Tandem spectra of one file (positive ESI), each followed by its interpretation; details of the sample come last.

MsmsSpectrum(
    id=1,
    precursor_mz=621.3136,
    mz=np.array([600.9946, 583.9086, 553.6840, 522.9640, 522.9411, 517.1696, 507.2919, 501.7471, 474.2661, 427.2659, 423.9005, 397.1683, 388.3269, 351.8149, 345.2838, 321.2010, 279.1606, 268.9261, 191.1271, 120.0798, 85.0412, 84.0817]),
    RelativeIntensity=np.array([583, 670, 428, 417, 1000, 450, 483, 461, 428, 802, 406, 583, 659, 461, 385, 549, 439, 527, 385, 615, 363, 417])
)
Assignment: Formula: undetermined. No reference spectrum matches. The spectrum may be mixed. It comes off at 2.1 min. Energy setting: 15.

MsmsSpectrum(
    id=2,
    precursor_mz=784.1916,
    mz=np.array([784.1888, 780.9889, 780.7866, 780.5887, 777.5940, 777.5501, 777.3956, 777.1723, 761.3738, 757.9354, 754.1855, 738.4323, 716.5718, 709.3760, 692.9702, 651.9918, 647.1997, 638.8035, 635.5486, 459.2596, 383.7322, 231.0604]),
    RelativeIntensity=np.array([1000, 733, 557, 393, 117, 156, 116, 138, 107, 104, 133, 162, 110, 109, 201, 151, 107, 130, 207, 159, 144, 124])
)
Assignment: Formula: undetermined. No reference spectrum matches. The spectrum may be mixed. It comes off at 2.8 min. Energy setting: 15.

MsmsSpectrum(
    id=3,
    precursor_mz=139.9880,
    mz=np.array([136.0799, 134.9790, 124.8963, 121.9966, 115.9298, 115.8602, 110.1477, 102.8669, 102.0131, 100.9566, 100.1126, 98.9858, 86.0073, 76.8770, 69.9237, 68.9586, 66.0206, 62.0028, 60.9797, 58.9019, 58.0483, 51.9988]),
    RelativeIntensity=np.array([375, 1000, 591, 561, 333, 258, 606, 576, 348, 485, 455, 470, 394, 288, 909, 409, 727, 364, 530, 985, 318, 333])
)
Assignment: Formula: undetermined. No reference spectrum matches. It comes off at 3.1 min. Energy setting: 15.

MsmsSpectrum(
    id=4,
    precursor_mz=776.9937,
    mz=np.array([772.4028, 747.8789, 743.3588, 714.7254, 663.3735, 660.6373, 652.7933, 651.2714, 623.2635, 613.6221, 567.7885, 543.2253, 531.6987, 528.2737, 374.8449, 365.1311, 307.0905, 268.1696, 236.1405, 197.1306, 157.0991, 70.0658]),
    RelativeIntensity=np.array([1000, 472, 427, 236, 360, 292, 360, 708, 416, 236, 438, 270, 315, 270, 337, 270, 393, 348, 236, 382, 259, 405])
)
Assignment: Formula: undetermined. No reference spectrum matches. The spectrum may be mixed. It comes off at 3.2 min. Energy setting: 15.

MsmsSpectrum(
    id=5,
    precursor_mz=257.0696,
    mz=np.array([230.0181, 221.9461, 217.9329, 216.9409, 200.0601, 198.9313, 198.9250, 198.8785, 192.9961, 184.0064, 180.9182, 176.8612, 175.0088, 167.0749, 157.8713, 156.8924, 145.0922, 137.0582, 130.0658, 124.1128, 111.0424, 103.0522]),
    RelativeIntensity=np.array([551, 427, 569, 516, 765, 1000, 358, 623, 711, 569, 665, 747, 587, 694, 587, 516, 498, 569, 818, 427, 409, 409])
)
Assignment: Formula: undetermined. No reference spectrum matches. It comes off at 3.5 min. Energy setting: 15.

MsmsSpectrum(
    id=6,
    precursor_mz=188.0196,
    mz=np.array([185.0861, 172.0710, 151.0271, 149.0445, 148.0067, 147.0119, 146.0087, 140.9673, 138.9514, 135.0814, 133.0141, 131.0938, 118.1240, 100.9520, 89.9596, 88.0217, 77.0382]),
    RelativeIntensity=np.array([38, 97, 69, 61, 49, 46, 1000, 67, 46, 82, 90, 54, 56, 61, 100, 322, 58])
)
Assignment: Precursor loses C2H2O to 146.0087. Candidate ion formulas, none certain: C7H10NOS2+ (50% of fragment height). The first would be C7H9NOS2 as [M+H]+. If C7H10NOS2+: peaks explained: 146.0087 C5H8NS2+, 133.0141 C5H9S2+, 100.9520 C3HS2+, 88.0217 C3H6NS+, 77.0382 C6H5+. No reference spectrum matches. It comes off at 4.0 min. Energy setting: 15.

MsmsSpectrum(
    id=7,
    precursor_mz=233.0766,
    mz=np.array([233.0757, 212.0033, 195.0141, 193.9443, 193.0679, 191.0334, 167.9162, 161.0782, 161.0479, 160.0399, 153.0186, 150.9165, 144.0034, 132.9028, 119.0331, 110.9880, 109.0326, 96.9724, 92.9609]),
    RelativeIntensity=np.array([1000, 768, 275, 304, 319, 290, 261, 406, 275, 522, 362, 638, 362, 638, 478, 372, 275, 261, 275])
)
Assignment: Likely inorganic or metal-containing ion. A better scan would help confirm this. It comes off at 4.5 min. Energy setting: 15.

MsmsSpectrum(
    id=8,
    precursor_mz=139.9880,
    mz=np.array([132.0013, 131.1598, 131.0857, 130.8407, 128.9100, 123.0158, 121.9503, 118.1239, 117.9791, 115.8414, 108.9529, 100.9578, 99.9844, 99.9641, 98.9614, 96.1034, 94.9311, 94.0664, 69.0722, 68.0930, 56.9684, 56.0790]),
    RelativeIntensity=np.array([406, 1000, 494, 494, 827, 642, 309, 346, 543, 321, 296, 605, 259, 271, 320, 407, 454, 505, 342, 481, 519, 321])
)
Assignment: Precursor loses C2H7N to 94.9311. Formula: undetermined. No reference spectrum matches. It comes off at 5.0 min. Energy setting: 15.

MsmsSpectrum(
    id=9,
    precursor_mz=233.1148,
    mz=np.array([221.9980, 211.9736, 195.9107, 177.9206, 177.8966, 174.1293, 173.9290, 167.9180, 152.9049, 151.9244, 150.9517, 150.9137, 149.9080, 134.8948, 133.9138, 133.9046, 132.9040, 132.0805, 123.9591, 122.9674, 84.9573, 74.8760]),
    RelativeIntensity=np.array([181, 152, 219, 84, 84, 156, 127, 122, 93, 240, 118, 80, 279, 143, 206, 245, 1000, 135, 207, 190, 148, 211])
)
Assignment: Formula: undetermined. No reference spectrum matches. It comes off at 5.2 min. Energy setting: 15.

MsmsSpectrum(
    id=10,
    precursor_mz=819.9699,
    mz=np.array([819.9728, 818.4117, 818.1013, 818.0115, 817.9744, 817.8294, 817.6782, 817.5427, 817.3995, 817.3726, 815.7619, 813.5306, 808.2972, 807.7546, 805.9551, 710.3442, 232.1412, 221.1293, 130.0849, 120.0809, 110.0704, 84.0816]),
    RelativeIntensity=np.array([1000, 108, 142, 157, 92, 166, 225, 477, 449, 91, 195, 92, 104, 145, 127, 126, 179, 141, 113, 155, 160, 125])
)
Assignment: Formula: undetermined. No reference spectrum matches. The spectrum may be mixed. It comes off at 5.9 min. Energy setting: 15.

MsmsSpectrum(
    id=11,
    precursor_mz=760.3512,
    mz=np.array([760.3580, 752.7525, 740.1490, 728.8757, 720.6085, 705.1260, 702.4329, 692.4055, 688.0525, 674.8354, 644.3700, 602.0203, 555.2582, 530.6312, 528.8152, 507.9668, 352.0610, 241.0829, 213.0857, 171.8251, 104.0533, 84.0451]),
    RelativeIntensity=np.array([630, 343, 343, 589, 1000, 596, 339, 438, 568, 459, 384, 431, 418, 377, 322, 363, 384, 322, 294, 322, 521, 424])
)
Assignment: Formula: undetermined. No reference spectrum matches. The spectrum may be mixed. It comes off at 5.9 min. Energy setting: 15.

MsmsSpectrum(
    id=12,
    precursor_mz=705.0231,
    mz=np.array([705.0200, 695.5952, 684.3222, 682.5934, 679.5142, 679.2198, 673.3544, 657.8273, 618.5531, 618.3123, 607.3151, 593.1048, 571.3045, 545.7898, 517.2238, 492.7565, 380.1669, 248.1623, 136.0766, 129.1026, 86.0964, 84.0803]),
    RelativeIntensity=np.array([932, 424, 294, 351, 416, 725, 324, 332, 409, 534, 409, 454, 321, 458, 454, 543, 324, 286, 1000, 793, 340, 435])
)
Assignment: Formula: undetermined. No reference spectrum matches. The spectrum may be mixed. It comes off at 6.0 min. Energy setting: 15.

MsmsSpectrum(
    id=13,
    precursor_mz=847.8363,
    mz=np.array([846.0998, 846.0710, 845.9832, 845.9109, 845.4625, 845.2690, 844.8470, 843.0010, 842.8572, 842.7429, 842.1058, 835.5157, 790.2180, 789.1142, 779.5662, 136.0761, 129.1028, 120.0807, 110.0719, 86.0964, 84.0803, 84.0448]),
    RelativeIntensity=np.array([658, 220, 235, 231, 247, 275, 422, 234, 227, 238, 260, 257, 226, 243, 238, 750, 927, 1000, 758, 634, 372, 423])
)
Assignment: Formula: undetermined. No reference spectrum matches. The spectrum may be mixed. It comes off at 6.2 min. Energy setting: 15.

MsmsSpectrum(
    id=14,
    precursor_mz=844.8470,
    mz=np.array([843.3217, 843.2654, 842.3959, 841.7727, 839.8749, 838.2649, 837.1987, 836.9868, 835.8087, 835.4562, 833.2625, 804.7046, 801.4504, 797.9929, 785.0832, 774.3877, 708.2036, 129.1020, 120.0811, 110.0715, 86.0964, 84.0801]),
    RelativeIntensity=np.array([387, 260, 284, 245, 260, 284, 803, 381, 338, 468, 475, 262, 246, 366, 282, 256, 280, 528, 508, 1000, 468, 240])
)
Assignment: Formula: undetermined. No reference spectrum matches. The spectrum may be mixed. It comes off at 6.3 min. Energy setting: 15.

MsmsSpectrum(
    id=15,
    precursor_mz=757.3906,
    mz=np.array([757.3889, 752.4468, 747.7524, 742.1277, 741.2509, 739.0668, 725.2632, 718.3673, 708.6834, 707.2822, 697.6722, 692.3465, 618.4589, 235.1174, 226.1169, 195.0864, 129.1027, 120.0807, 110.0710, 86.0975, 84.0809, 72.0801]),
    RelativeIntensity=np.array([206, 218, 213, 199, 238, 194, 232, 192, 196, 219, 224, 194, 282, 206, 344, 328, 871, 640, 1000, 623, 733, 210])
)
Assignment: Formula: undetermined. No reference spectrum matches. The spectrum may be mixed. It comes off at 6.4 min. Energy setting: 15.

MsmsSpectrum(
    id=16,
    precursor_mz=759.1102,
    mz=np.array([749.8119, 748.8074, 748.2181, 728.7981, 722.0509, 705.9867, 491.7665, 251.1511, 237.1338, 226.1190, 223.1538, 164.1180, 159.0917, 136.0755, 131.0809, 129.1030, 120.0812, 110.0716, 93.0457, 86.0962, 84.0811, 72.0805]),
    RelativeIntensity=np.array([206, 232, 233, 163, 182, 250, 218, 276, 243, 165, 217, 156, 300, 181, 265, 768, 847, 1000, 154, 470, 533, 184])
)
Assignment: Formula: undetermined. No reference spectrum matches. The spectrum may be mixed. It comes off at 6.4 min. Energy setting: 15.

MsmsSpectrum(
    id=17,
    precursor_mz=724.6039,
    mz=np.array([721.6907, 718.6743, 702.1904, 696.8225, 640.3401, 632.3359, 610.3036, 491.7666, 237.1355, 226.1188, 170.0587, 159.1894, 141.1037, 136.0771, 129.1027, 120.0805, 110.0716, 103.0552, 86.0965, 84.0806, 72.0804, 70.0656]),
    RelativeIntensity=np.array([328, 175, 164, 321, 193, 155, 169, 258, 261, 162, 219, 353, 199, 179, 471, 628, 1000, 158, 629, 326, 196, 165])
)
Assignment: Formula: undetermined. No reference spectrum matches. The spectrum may be mixed. It comes off at 6.4 min. Energy setting: 15.

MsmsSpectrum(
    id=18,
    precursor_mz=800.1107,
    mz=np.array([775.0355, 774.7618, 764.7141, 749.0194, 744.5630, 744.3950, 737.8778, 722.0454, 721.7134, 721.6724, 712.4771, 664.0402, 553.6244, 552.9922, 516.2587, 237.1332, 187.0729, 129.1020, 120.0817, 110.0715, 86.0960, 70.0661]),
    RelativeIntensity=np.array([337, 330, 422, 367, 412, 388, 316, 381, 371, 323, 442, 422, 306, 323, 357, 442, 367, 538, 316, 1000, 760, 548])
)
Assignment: Formula: undetermined. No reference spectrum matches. The spectrum may be mixed. It comes off at 6.5 min. Energy setting: 15.

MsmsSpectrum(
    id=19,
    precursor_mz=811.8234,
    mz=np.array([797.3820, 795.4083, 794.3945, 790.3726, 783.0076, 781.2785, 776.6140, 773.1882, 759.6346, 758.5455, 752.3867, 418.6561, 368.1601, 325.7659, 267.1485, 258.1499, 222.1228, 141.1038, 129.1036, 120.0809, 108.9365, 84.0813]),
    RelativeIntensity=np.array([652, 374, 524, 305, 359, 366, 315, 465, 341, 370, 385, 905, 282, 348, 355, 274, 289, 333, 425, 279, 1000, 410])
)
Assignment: Formula: undetermined. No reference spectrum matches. The spectrum may be mixed. It comes off at 6.6 min. Energy setting: 15.

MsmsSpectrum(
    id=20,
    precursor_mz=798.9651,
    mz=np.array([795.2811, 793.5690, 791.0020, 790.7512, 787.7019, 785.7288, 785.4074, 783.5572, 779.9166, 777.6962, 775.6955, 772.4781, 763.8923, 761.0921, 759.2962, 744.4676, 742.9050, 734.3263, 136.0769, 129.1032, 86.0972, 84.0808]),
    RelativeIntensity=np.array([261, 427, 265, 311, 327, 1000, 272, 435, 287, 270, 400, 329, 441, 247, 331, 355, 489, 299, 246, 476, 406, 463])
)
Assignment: Precursor loses C4H8 to 742.9050. Formula: undetermined. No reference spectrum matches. The spectrum may be mixed. It comes off at 6.7 min. Energy setting: 15.

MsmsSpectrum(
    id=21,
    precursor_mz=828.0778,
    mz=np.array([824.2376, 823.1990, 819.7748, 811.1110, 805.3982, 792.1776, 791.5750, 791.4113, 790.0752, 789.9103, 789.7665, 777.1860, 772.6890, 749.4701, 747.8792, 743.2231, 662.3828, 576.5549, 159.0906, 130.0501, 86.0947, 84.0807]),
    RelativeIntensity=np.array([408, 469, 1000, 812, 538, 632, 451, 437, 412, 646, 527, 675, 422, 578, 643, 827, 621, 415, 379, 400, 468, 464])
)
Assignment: Formula: undetermined. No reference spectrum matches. The spectrum may be mixed. It comes off at 6.7 min. Energy setting: 15.

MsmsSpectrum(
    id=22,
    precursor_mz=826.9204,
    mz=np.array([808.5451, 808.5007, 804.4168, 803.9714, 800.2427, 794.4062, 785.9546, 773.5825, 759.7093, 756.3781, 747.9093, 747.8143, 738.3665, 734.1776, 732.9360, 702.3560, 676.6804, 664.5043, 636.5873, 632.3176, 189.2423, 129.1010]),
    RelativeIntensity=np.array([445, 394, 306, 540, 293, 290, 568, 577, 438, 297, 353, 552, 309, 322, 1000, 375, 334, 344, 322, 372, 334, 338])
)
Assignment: Formula: undetermined. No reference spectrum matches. The spectrum may be mixed. It comes off at 6.9 min. Energy setting: 15.

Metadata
MS platform: Waters SYNAPT G2-S
